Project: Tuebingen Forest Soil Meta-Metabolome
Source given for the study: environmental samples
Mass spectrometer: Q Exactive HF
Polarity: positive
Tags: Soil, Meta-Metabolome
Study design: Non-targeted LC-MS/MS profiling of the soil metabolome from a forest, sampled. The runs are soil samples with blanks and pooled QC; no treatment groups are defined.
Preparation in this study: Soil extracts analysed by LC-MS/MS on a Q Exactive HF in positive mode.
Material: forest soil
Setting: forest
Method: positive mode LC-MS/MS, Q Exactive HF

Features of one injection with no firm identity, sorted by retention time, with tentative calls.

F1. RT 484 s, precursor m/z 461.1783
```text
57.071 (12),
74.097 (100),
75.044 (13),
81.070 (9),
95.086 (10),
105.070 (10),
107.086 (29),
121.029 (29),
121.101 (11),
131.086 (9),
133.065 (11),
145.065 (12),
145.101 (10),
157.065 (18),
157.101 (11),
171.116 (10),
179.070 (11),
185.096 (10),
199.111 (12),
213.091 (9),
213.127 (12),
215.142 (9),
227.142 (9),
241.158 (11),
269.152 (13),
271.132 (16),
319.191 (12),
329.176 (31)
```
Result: Fragments with one fitting formula: 157.065 C11H9O+, 145.065 C10H9O+, 133.065 C9H9O+, 131.086 C10H11+, 107.086 C8H11+, 105.070 C8H9+, 95.086 C7H11+, 81.070 C6H9+, 75.044 C3H7O2+, 74.097 C4H12N+. No confident formula. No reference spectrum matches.

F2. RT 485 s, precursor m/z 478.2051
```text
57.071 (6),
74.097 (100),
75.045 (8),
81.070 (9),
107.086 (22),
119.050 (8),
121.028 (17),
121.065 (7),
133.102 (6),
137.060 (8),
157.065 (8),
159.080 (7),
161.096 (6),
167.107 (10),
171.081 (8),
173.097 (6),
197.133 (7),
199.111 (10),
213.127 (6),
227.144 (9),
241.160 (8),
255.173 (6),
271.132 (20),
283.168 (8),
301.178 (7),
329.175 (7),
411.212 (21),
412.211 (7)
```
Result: Fragments with one fitting formula: 159.080 C11H11O+, 121.065 C8H9O+, 121.028 C7H5O2+, 107.086 C8H11+, 81.070 C6H9+, 75.045 C3H7O2+, 74.097 C4H12N+. No confident formula. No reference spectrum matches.

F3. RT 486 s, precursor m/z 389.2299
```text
74.097 (8),
371.219 (100) [C21H32NaO4+],
372.223 (27),
373.226 (4),
389.230 (43) [C21H34NaO5+ (precursor)]
```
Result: Likely Arbaprostil, CCCCCC(C)(O)C=CC1C(O)CC(=O)C1CC=CCCCC(=O)O (C21H34O5, [M+Na]+). Class: Fatty Acyls. Confidence 0.72.
Possible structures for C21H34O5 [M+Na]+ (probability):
- Arbaprostil, CCCCCC(C)(O)C=CC1C(O)CC(=O)C1CC=CCCCC(=O)O: 72%
- something else: 28%

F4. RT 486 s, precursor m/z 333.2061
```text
69.071 (23) [C5H9+],
81.070 (34) [C6H9+],
83.086 (19) [C6H11+],
93.070 (21) [C7H9+],
95.086 (31) [C7H11+],
105.070 (43) [C8H9+],
107.086 (27) [C8H11+],
109.101 (30) [C8H13+],
119.086 (39) [C9H11+],
121.101 (25),
131.086 (25) [C10H11+],
133.101 (97),
145.101 (33) [C11H13+],
147.117 (48) [C11H15+],
157.101 (22) [C12H13+],
159.117 (50) [C12H15+],
161.133 (25) [C12H17+],
173.133 (33) [C13H17+],
201.127 (45) [C14H17O+],
213.163 (28),
217.837 (43),
229.194 (21),
257.190 (52) [C18H25O+],
269.190 (37) [C19H25O+],
271.204 (19),
275.200 (100),
287.200 (27),
333.204 (39) [C20H29O4+ (precursor)]
```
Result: C20H29O4+; most likely C20H28O4 as [M+H]+. No structure assigned. Confidence 0.85.
Possible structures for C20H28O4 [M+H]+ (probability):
- Marrubiin, CC1CC2OC(=O)C3(C)CCCC(C)(C23)C1(O)CCc1ccoc1: 44%
- CC(C)c1ccc2c(c1)C(OO)CC1C(C)(C(=O)O)CCCC21C: 4%
- something else: 52%

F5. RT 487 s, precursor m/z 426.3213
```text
57.071 (9) [C4H9+],
62.982 (13),
67.055 (3),
74.097 (100) [C4H12N+],
75.100 (4),
81.070 (3),
95.049 (2),
95.086 (3),
107.086 (2),
109.101 (5) [C8H13+],
121.101 (2),
131.008 (3),
133.101 (2),
145.024 (3),
159.117 (2),
351.143 (2),
379.186 (4),
397.195 (2),
409.196 (16),
410.199 (3)
```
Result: Best ion formula, uncertain: C24H44NO5+. Confidence 0.65.

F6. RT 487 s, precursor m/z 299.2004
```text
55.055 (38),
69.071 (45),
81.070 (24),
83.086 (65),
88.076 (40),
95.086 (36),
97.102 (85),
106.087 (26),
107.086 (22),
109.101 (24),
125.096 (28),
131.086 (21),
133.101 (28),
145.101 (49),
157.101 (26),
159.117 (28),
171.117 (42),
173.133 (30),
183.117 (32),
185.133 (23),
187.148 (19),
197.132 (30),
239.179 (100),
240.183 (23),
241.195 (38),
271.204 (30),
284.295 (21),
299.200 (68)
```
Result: Neutral losses: C2H4O2 to 239.179. Fragments with one fitting formula: 173.133 C13H17+, 171.117 C13H15+, 159.117 C12H15+, 157.101 C12H13+, 145.101 C11H13+, 131.086 C10H11+, 125.096 C8H13O+, 109.101 C8H13+, 107.086 C8H11+, 106.087 C4H12NO2+, 97.102 C7H13+, 95.086 C7H11+, 88.076 C4H10NO+, 83.086 C6H11+, 81.070 C6H9+, 69.071 C5H9+. No confident formula. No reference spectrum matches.

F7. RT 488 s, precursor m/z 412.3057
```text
57.071 (12) [C4H9+],
69.070 (6) [C5H9+],
73.884 (5),
74.097 (100),
81.070 (8) [C6H9+],
95.086 (9) [C7H11+],
97.101 (7) [C7H13+],
105.070 (5) [C8H9+],
107.086 (8) [C8H11+],
109.101 (8) [C8H13+],
119.085 (6) [C9H11+],
121.101 (10),
133.101 (11),
145.101 (6) [C11H13+],
147.116 (18) [C11H15+],
159.116 (7),
161.132 (5) [C12H17+],
163.112 (10) [C11H15O+],
171.117 (7) [C13H15+],
173.132 (13) [C13H17+],
197.132 (6) [C15H17+],
207.137 (6),
271.204 (19),
289.217 (23),
308.119 (5),
391.182 (5),
392.836 (5),
394.202 (14)
```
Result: Best ion formula, uncertain: C23H42NO5+. Confidence 0.78.

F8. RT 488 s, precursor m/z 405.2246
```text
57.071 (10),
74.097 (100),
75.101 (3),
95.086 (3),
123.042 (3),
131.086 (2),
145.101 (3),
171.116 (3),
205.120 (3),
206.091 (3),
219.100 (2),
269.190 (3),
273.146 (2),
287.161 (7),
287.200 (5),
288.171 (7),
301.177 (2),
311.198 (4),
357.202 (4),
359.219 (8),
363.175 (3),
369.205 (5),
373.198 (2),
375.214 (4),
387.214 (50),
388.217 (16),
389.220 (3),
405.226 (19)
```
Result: C21H34NaO6+; most likely C21H34O6 as [M+Na]+. No structure assigned. Much of the strong signal is not assigned to this ion.

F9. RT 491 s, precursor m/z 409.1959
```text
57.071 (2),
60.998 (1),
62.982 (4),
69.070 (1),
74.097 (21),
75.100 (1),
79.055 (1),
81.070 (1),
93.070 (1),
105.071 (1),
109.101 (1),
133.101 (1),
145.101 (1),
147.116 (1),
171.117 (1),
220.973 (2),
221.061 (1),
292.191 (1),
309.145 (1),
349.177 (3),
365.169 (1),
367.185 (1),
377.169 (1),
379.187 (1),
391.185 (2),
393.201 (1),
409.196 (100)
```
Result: Neutral losses: C2H4O2 to 349.177. Fragments with one fitting formula: 74.097 C4H12N+. Formula candidates: C20H29N2O7+ (51% of fragment height). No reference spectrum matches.

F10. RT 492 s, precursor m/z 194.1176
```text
57.070 (9) [C4H9+],
58.066 (28) [C3H8N+],
81.070 (11) [C6H9+],
82.934 (8),
89.060 (14),
93.070 (11) [C7H9+],
95.049 (19) [C6H7O+],
95.086 (7) [C7H11+],
107.086 (9) [C8H11+],
109.959 (19),
113.964 (8),
121.102 (11),
131.951 (8),
135.044 (100) [C8H7O2+],
135.117 (14) [C10H15+],
136.047 (11),
141.970 (18),
149.059 (8) [C9H9O2+],
149.096 (8) [C10H13O+],
149.961 (9),
155.086 (7),
165.054 (8),
165.069 (6),
167.070 (13),
170.973 (18),
172.977 (7),
180.093 (7),
194.118 (89) [C11H16NO2+ (precursor)]
```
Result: C11H16NO2+; most likely C11H15NO2 as [M+H]+. No structure assigned. Confidence 0.81.

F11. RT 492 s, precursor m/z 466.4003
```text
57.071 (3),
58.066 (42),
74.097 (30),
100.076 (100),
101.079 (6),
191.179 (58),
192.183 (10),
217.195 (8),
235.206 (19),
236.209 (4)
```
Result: Fragments with one fitting formula: 100.076 C5H10NO+, 74.097 C4H12N+. No confident formula. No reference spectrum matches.

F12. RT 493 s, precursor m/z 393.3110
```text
58.066 (66) [C3H8N+],
59.069 (2),
74.097 (6) [C4H12N+],
95.086 (4) [C7H11+],
100.076 (92) [C5H10NO+],
101.079 (6),
109.101 (3),
121.101 (2),
135.117 (3),
191.179 (100) [C14H23+],
192.183 (17),
217.195 (13) [C16H25+],
218.199 (2),
235.205 (13) [C16H27O+],
236.209 (3)
```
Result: Best ion formula, uncertain: C23H41N2O3+. Confidence 0.77.

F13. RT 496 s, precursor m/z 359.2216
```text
57.071 (11) [C4H9+],
74.097 (100),
81.071 (11) [C6H9+],
95.086 (16) [C7H11+],
107.086 (18) [C8H11+],
109.102 (14) [C8H13+],
119.086 (13) [C9H11+],
121.101 (12),
133.102 (15),
145.101 (15) [C11H13+],
147.117 (12) [C11H15+],
157.101 (16) [C12H13+],
159.116 (17) [C12H15+],
161.096 (14) [C11H13O+],
161.133 (12) [C12H17+],
165.091 (10) [C10H13O2+],
171.117 (10) [C13H15+],
185.133 (16) [C14H17+],
189.127 (11) [C13H17O+],
199.148 (14) [C15H19+],
219.102 (20) [C13H15O3+],
219.998 (11),
231.139 (22) [C15H19O2+],
255.175 (13) [C18H23O+],
281.190 (10) [C20H25O+],
299.201 (10) [C20H27O2+],
301.179 (27),
359.222 (24) [C22H31O4+ (precursor)]
```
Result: C22H31O4+; most likely C22H30O4 as [M+H]+. No structure assigned. Confidence 0.74.

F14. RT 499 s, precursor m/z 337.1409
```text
67.055 (4) [C5H7+],
69.070 (6) [C5H9+],
74.097 (9),
81.070 (7) [C6H9+],
83.086 (5) [C6H11+],
93.070 (9) [C7H9+],
95.086 (11) [C7H11+],
107.086 (9) [C8H11+],
109.101 (6) [C8H13+],
119.086 (5) [C9H11+],
121.101 (4),
123.117 (4) [C9H15+],
133.101 (5),
135.118 (3) [C10H15+],
139.112 (3) [C9H15O+],
145.101 (3) [C11H13+],
147.117 (4) [C11H15+],
149.133 (15) [C11H17+],
171.117 (4) [C13H15+],
241.196 (4),
259.204 (3),
293.146 (4),
303.334 (4),
337.141 (100) [C19H22NaO4+ (precursor)]
```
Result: Best ion formula, uncertain: C19H22NaO4+. Confidence 0.85.

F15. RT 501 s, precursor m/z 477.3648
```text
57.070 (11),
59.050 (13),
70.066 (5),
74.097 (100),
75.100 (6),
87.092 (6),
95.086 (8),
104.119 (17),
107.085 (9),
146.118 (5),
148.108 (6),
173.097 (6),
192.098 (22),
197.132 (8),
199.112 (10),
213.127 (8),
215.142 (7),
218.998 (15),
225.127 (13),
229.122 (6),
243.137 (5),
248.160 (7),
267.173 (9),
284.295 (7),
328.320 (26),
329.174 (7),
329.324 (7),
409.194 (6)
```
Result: Fragments with one fitting formula: 148.108 C5H14N3O2+, 146.118 C7H16NO2+, 107.085 C8H11+, 104.119 C4H14N3+, 95.086 C7H11+, 87.092 C4H11N2+, 74.097 C4H12N+. No confident formula. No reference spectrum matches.

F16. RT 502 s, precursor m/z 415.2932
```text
56.965 (1),
57.070 (1) [C4H9+],
74.097 (12) [C4H12N+],
81.070 (1),
82.027 (1) [C2H5NNaO+],
95.086 (1),
122.058 (1) [C5H9NNaO+],
245.152 (1),
301.177 (1),
341.208 (1),
356.256 (21) [C21H35NNaO2+],
357.210 (1),
357.258 (5),
358.259 (1),
371.219 (1),
385.199 (1),
415.293 (100) [C23H40N2NaO3+ (precursor)]
```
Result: Best ion formula, uncertain: C23H40N2NaO3+. This ion alone may not settle the call. Confidence 0.76.

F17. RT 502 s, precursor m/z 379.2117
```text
57.070 (12) [C4H9+],
69.070 (14) [C5H9+],
74.097 (100),
81.070 (17) [C6H9+],
95.086 (14) [C7H11+],
97.101 (13) [C7H13+],
99.081 (34) [C6H11O+],
119.085 (15) [C9H11+],
121.102 (18),
131.086 (23) [C10H11+],
133.101 (21),
145.101 (29) [C11H13+],
147.117 (26) [C11H15+],
159.117 (43) [C12H15+],
171.116 (23) [C13H15+],
173.132 (39) [C13H17+],
175.147 (17),
183.116 (14) [C14H15+],
185.132 (20) [C14H17+],
187.148 (15) [C14H19+],
218.174 (22),
225.163 (14) [C17H21+],
241.195 (20) [C18H25+],
251.180 (22) [C19H23+],
269.190 (78) [C19H25O+],
285.184 (22),
287.200 (77) [C19H27O2+],
345.206 (35)
```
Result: C21H31O6+; most likely C21H30O6 as [M+H]+. No structure assigned. This scan alone may not settle the call. Confidence 0.84.

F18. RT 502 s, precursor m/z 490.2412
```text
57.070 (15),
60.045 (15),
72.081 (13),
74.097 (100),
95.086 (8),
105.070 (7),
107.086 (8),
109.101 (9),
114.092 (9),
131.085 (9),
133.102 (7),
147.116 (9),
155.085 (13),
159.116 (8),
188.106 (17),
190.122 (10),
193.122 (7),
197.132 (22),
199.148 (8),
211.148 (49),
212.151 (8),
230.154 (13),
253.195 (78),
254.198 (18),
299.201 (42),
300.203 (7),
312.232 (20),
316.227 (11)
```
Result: Fragments with one fitting formula: 155.085 C12H11+, 114.092 C6H12NO+, 109.101 C8H13+, 107.086 C8H11+, 105.070 C8H9+, 95.086 C7H11+, 74.097 C4H12N+, 72.081 C4H10N+. No confident formula. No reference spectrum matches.

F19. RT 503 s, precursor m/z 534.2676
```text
50.969 (3),
57.070 (12) [C4H9+],
74.097 (100) [C4H12N+],
75.100 (4),
83.086 (3),
173.887 (3),
217.827 (19),
235.082 (3),
285.289 (3),
299.061 (7),
303.333 (6),
405.207 (4),
409.196 (4),
411.212 (5)
```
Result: Best ion formula, uncertain: C26H41NNaO9+. This ion alone may not settle the call. Confidence 0.56.
